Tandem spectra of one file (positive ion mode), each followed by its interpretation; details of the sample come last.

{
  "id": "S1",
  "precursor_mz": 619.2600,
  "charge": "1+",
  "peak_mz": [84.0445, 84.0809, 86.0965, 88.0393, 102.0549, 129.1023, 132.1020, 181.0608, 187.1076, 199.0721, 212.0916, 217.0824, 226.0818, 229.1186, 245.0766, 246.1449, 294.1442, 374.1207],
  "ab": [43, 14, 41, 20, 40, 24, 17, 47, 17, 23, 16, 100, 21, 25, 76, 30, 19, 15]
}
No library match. No confident formula. Small ions: 132.1020 C6H14NO2+, 129.1023 C6H13N2O+, 102.0549 C4H8NO2+, 88.0393 C3H6NO2+, 86.0965 C5H12N+, 84.0809 C5H10N+, 84.0445 C4H6NO+. Often a marker: 86.0965 (leucine or isoleucine immonium), 84.0445 (glutamate or glutamine fragment); isomers are possible. tR 1.2 min.

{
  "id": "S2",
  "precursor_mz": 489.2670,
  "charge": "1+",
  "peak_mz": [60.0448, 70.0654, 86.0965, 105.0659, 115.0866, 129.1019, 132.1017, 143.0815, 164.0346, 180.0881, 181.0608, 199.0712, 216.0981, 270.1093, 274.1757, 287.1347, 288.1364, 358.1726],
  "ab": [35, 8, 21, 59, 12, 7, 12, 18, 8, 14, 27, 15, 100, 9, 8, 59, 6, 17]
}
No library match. No confident formula. Small ions: 143.0815 C6H11N2O2+, 132.1017 C6H14NO2+, 115.0866 C5H11N2O+, 105.0659 C3H9N2O2+, 86.0965 C5H12N+, 70.0654 C4H8N+, 60.0448 C2H6NO+. Often a marker: 86.0965 (leucine or isoleucine immonium); isomers are possible. tR 1.2 min.

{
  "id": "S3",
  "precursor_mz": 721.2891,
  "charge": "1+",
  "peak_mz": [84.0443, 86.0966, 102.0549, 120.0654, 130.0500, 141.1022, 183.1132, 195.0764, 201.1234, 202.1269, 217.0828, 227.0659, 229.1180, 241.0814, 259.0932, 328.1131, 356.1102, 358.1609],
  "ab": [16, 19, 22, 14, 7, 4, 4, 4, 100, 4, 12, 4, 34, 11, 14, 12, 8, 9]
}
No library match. No confident formula. Small ions: 130.0500 C5H8NO3+, 120.0654 C4H10NO3+, 102.0549 C4H8NO2+, 86.0966 C5H12N+, 84.0443 C4H6NO+. Often a marker: 86.0966 (leucine or isoleucine immonium), 84.0443 (glutamate or glutamine fragment); isomers are possible. tR 1.2 min.

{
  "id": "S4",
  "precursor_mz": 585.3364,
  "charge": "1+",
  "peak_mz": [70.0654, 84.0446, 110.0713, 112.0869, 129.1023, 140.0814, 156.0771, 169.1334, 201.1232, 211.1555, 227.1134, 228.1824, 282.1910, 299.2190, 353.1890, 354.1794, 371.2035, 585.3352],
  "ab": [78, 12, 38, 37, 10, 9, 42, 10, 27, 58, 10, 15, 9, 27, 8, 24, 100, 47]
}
Ion C25H45N8O8+, likely [M+H]+ of C25H44N8O8; structure open. tR 1.2 min.
Peaks:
  70.0654 C4H8N+
  84.0446 C4H6NO+
  110.0713 C5H8N3+
  112.0869 C5H10N3+
  129.1023 C6H13N2O+
  140.0814 C6H10N3O+
  156.0771 C6H10N3O2+
  169.1334 C9H17N2O+
  201.1232 C9H17N2O3+
  211.1555 C10H19N4O+
  228.1824 C10H22N5O+
  282.1910 C12H28NO6+
  299.2190 C13H27N6O2+
  353.1890 C10H25N8O6+
  354.1794 C17H26N2O6+•
  371.2035 C15H27N6O5+
  585.3352 C25H45N8O8+ precursor

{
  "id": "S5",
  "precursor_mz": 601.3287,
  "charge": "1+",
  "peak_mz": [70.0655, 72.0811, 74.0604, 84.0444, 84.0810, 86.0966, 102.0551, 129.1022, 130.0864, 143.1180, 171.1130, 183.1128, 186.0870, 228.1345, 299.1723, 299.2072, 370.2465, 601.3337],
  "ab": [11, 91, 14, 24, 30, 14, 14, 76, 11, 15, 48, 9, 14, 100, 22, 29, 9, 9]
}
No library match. No confident formula. Small ions: 171.1130 C8H15N2O2+, 143.1180 C7H15N2O+, 130.0864 C6H12NO2+, 129.1022 C6H13N2O+, 102.0551 C4H8NO2+, 86.0966 C5H12N+, 84.0810 C5H10N+, 84.0444 C4H6NO+, 74.0604 C3H8NO+, 72.0811 C4H10N+, 70.0655 C4H8N+. Often a marker: 84.0810 (lysine or pipecolate immonium), 84.0444 (glutamate or glutamine fragment); isomers are possible. tR 1.3 min.

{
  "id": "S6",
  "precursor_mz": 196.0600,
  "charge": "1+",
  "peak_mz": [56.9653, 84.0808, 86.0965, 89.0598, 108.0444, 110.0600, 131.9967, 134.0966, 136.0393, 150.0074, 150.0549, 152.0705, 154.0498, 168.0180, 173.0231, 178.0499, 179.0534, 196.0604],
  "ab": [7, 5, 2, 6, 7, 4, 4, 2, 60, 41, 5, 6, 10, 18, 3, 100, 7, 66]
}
[M+H]+ of C9H9NO4; probably N-Acetyl Mesalazine, CC(=O)Nc1ccc(O)c(C(=O)O)c1 or a near isomer. Likely class: Benzene and substituted derivatives. tR 1.3 min.
Peaks:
  108.0444 C6H6NO+
  136.0393 C7H6NO2+
  150.0549 C8H8NO2+
  152.0705 C8H10NO2+
  154.0498 C7H8NO3+
  178.0499 C9H8NO3+
  196.0604 C9H10NO4+ precursor
Ranked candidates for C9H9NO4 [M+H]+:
  N-Acetyl Mesalazine, CC(=O)Nc1ccc(O)c(C(=O)O)c1, p=0.48
  other, p=0.52

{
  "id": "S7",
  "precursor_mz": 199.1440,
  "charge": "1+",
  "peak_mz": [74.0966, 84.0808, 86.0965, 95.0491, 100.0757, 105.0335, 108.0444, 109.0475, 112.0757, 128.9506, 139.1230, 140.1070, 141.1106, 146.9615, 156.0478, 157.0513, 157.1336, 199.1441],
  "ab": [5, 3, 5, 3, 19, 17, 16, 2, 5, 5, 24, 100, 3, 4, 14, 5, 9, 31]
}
Ion C10H19N2O2+, likely [M+H]+ of C10H18N2O2; structure open. This scan alone may not settle the call. tR 1.3 min.
Peaks:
  74.0966 C4H12N+
  86.0965 C5H12N+
  100.0757 C5H10NO+
  105.0335 C7H5O+
  108.0444 C6H6NO+
  112.0757 C6H10NO+
  139.1230 C8H15N2+
  140.1070 C8H14NO+
  157.1336 C8H17N2O+
  199.1441 C10H19N2O2+ precursor

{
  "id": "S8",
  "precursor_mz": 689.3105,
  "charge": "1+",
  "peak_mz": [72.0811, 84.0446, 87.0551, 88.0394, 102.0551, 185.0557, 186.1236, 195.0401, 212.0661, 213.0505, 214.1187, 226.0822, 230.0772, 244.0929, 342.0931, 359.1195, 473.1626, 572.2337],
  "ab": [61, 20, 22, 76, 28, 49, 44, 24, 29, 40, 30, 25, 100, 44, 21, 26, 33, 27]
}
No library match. No confident formula. Small ions: 102.0551 C4H8NO2+, 88.0394 C3H6NO2+, 87.0551 C3H7N2O+, 84.0446 C4H6NO+, 72.0811 C4H10N+. Often a marker: 84.0446 (glutamate or glutamine fragment); isomers are possible. tR 1.3 min.

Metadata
Source: Homo sapiens
Instrument: Q Exactive
Preparation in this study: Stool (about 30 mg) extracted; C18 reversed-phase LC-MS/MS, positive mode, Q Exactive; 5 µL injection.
Study design: Human stool samples from people with inflammatory bowel disease were analysed by untargeted LC-MS/MS in positive mode. The set includes solvent blanks, washes, standard mixes and a QC.
This injection: material: feces; clinical group: inflammatory bowel disease; method: C18 reversed-phase, positive mode, Q Exactive
Title: SEED - Hyperbaric
Keywords: stool
Repository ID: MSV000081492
